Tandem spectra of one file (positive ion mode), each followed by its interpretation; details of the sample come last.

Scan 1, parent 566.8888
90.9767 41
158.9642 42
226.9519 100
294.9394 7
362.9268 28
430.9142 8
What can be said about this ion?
Reads as inorganic or metal-containing ion. tR 0.9 min. Collision energy 35.

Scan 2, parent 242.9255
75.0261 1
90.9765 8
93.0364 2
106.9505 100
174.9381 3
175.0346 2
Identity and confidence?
Reads as inorganic or metal-containing ion. tR 0.9 min. Collision energy 35.

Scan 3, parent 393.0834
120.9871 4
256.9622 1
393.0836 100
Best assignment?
Reads as inorganic or metal-containing ion. This scan alone may not settle the call. tR 0.9 min. Collision energy 35.

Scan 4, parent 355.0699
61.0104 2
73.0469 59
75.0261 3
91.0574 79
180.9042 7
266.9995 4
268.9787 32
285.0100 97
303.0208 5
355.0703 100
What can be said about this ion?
Reads as siloxane background ion. tR 1.0 min. Collision energy 35.

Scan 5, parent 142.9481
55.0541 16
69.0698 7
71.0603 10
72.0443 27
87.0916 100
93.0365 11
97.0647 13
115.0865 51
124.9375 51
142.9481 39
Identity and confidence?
Mass differences fit H2O to 124.9375. Formula: undetermined. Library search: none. tR 1.0 min. Collision energy 35.

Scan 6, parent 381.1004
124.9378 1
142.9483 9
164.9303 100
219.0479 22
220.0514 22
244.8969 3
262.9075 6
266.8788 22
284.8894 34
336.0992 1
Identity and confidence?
Best ion formula, uncertain: C12H22NaO12+. Much of the strong signal is not assigned to this ion. tR 1.0 min. Collision energy 35.

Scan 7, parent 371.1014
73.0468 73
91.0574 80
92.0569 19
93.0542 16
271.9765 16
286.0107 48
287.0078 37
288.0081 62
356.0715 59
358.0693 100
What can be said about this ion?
Reads as metal adduct ion. tR 1.0 min. Collision energy 35.

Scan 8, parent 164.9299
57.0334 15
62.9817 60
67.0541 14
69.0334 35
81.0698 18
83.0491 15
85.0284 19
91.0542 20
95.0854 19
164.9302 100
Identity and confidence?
Formula: undetermined. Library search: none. tR 1.0 min. Collision energy 35.

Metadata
Organism: Homo sapiens
Mass spectrometer: Thermo Orbitrap Fusion Lumos Tribrid
Study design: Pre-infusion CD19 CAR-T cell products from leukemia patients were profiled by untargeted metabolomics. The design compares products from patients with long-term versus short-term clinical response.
Clinical group: leukemia
Material: pre-infusion CD19 CAR-T cells
Method: reversed-phase positive mode
Run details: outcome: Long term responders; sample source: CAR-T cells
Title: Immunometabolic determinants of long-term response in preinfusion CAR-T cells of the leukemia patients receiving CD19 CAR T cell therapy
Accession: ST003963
